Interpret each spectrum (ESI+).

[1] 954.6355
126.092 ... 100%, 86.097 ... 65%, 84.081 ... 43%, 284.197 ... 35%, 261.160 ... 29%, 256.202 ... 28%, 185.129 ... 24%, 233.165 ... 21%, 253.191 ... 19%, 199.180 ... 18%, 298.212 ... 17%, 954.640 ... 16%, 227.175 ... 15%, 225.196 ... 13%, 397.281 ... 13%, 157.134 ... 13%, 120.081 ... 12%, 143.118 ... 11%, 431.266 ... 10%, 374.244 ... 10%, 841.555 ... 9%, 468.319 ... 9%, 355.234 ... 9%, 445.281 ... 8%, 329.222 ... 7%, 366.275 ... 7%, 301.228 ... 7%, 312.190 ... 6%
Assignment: Low-mass fragments fit 157.134 C8H17N2O+, 143.118 C7H15N2O+, 126.092 C7H12NO+, 120.081 C8H10N+, 86.097 C5H12N+, 84.081 C5H10N+. Possible markers: 86.097 (leucine or isoleucine immonium), 84.081 (lysine or pipecolate immonium). Formula: undetermined. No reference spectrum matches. RT = 6.4 min

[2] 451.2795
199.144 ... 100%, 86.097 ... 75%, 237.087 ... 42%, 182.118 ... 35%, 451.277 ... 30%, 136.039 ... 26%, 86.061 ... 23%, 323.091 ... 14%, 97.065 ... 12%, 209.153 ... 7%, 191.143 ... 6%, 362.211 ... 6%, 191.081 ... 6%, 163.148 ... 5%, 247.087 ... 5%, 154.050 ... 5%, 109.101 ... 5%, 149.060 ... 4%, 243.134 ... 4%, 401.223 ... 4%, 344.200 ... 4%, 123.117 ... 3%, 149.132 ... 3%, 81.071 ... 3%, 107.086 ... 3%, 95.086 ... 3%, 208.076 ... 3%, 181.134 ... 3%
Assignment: Low-mass fragments fit 163.148 C12H19+, 97.065 C6H9O+, 86.097 C5H12N+, 86.061 C4H8NO+. Possible markers: 86.097 (leucine or isoleucine immonium). Tentative formulas, best first: C24H39N2O6+ (90% of fragment height). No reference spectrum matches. RT = 6.5 min

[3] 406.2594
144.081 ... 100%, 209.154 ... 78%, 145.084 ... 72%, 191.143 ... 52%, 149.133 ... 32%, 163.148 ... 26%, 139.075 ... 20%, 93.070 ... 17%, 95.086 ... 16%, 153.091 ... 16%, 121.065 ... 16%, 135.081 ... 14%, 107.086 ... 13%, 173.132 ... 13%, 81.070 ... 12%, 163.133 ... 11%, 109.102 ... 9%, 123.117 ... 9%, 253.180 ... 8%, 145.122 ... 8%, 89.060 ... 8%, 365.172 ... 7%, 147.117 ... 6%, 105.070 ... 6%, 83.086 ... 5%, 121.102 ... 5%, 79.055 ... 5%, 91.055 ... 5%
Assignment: Ion formula probably C23H36NO5+. (p = 0.63). RT = 6.5 min.
Peak assignments: 253.180 = C15H25O3+ | 209.154 = C13H21O2+ | 191.143 = C13H19O+ | 173.132 = C13H17+ | 163.148 = C12H19+ | 163.133 = C8H19O3+ | 153.091 = C9H13O2+ | 149.133 = C11H17+ | 147.117 = C11H15+ | 145.122 = C8H17O2+ | 139.075 = C8H11O2+ | 135.081 = C9H11O+ | 123.117 = C9H15+ | 121.102 = C9H13+ | 121.065 = C8H9O+ | 109.102 = C8H13+ | 107.086 = C8H11+ | 105.070 = C8H9+ | 95.086 = C7H11+ | 93.070 = C7H9+ | 91.055 = C7H7+ | 83.086 = C6H11+ | 81.070 = C6H9+ | 79.055 = C6H7+

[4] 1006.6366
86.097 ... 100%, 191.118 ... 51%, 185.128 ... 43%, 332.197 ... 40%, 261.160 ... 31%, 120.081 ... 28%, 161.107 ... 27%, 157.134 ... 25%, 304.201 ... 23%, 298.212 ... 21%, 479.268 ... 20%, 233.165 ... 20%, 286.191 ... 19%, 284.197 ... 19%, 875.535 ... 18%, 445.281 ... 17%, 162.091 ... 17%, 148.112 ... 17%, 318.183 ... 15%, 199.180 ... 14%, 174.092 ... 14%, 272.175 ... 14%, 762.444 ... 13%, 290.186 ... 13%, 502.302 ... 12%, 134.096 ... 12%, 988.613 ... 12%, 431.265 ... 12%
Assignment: Low-mass fragments fit 161.107 C10H13N2+, 157.134 C8H17N2O+, 148.112 C10H14N+, 134.096 C9H12N+, 120.081 C8H10N+, 86.097 C5H12N+. Possible markers: 120.081 (phenylalanine immonium), 86.097 (leucine or isoleucine immonium). Formula: undetermined. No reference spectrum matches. RT = 6.5 min

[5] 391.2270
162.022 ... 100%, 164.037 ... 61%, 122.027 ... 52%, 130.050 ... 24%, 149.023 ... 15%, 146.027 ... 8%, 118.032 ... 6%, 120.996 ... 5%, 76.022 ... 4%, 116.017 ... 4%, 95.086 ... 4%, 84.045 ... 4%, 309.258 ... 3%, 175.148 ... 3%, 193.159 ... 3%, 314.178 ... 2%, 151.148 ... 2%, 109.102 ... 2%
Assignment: Low-mass fragments fit 130.050 C5H8NO3+. Tentative formulas, best first: C18H35N2O5S+ (97% of fragment height). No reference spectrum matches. RT = 6.4 min

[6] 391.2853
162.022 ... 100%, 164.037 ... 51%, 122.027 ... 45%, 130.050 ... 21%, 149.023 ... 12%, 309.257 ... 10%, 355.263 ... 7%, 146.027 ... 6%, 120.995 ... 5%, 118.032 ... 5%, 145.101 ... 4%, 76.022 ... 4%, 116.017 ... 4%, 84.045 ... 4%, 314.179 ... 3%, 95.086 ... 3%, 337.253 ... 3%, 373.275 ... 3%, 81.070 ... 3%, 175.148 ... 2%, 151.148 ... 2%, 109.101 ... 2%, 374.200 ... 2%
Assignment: Ion formula probably C24H39O4+. A better scan would help confirm this. Some main peaks are unassigned, so the spectrum may be mixed. RT = 6.4 min

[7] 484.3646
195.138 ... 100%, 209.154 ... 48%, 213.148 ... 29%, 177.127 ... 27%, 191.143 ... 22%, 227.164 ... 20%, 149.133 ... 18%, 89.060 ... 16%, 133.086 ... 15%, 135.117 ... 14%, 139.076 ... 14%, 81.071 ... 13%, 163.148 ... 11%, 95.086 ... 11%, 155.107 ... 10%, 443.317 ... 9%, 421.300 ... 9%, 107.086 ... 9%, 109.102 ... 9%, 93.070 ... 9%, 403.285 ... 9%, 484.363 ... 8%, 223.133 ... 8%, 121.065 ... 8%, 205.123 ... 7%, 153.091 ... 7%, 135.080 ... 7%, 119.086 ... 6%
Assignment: Low-mass fragments fit 163.148 C12H19+, 155.107 C9H15O2+, 149.133 C11H17+, 139.076 C8H11O2+, 135.117 C10H15+, 135.080 C9H11O+, 133.086 C6H13O3+, 121.065 C8H9O+, 119.086 C9H11+, 107.086 C8H11+, 95.086 C7H11+, 93.070 C7H9+, 89.060 C4H9O2+. Possible markers: 89.060 (polyethylene glycol unit). Tentative formulas, best first: C27H50NO6+ (85% of fragment height). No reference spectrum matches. RT = 6.5 min

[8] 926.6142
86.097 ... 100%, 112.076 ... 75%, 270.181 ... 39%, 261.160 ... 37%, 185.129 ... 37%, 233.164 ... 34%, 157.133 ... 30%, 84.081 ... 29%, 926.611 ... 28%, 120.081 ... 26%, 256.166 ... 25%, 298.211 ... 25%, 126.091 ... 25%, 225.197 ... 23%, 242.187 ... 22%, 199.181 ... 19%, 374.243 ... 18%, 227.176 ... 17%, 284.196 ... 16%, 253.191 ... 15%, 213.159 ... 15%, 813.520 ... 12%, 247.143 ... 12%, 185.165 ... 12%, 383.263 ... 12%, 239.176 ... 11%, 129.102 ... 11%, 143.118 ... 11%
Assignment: Low-mass fragments fit 157.133 C8H17N2O+, 143.118 C7H15N2O+, 129.102 C6H13N2O+, 126.091 C7H12NO+, 120.081 C8H10N+, 112.076 C6H10NO+, 86.097 C5H12N+, 84.081 C5H10N+. Possible markers: 120.081 (phenylalanine immonium), 86.097 (leucine or isoleucine immonium), 84.081 (lysine or pipecolate immonium). Formula: undetermined. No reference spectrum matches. RT = 6.3 min

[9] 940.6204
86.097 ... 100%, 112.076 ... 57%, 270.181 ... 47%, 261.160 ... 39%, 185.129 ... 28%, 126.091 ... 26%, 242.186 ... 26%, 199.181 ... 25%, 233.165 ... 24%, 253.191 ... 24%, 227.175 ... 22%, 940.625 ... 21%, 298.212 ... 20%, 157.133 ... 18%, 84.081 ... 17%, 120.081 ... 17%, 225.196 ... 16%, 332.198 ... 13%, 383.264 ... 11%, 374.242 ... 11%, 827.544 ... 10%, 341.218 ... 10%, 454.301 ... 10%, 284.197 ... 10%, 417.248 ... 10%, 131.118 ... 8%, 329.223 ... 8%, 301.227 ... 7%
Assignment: Low-mass fragments fit 131.118 C6H15N2O+, 126.091 C7H12NO+, 120.081 C8H10N+, 112.076 C6H10NO+, 86.097 C5H12N+, 84.081 C5H10N+. Possible markers: 120.081 (phenylalanine immonium), 86.097 (leucine or isoleucine immonium), 84.081 (lysine or pipecolate immonium). Formula: undetermined. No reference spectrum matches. RT = 6.4 min

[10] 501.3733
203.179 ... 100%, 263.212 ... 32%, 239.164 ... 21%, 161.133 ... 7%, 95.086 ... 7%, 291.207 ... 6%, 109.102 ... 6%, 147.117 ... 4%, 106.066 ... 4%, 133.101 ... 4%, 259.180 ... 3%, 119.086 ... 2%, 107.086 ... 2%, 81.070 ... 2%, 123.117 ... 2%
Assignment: Low-mass fragments fit 161.133 C12H17+, 109.102 C8H13+, 95.086 C7H11+. Formula: undetermined. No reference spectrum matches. RT = 6.4 min

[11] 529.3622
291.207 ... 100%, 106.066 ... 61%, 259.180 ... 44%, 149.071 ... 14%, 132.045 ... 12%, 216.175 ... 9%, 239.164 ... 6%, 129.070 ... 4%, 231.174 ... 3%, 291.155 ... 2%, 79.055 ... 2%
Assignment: Low-mass fragments fit 106.066 C7H8N+. Tentative formulas, best first: C31H49N2O5+ (97% of fragment height). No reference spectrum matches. RT = 6.4 min

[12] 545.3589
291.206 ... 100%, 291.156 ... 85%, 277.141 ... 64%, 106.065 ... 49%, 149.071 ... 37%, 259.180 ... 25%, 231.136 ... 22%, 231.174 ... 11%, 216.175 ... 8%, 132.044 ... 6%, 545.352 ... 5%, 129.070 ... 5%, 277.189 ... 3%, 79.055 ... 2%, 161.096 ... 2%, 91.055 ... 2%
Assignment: Low-mass fragments fit 129.070 C10H9+, 106.065 C7H8N+. Formula: undetermined. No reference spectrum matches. RT = 6.3 min

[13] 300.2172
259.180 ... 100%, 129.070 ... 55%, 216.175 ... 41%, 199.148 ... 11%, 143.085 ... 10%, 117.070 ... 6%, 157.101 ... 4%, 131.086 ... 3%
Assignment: Formula: undetermined. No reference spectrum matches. RT = 6.4 min

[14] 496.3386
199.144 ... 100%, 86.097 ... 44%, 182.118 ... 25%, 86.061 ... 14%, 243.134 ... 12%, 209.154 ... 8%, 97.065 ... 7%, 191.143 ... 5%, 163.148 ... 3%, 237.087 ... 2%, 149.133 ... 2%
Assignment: Ion formula probably C29H47NNaO4+. This ion alone may not settle the call. RT = 6.5 min

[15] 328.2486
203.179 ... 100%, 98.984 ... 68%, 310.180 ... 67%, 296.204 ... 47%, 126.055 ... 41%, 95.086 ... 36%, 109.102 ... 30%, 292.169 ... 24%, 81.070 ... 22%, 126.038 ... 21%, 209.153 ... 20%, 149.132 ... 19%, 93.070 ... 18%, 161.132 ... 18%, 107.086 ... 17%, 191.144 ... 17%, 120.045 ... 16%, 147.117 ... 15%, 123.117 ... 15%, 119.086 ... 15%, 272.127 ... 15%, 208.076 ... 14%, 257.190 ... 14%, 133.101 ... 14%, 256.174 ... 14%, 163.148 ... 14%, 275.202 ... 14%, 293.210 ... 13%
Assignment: Ion formula probably C18H34NO4+. A better scan would help confirm this. (p = 0.76). RT = 6.3 min.
Peak assignments: 257.190 = C18H25O+ | 209.153 = C13H21O2+ | 203.179 = C15H23+ | 163.148 = C12H19+ | 161.132 = C12H17+ | 149.132 = C11H17+ | 147.117 = C11H15+ | 133.101 = C10H13+ | 123.117 = C9H15+ | 119.086 = C9H11+ | 109.102 = C8H13+ | 107.086 = C8H11+ | 95.086 = C7H11+ | 93.070 = C7H9+ | 81.070 = C6H9+

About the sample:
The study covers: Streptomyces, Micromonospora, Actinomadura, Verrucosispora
Acquired on: Q Exactive
Preparation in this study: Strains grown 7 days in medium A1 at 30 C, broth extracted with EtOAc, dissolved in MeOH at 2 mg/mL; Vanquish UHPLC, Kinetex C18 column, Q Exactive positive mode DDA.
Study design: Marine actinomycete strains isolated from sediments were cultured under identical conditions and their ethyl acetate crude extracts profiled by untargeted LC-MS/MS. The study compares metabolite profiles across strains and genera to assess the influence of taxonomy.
Strain: PTE-036
Material: bacterial culture crude extract
Extract: ethyl acetate
Time: 7 days
Method: Q Exactive, C18, positive mode
Medium: medium A1
Project: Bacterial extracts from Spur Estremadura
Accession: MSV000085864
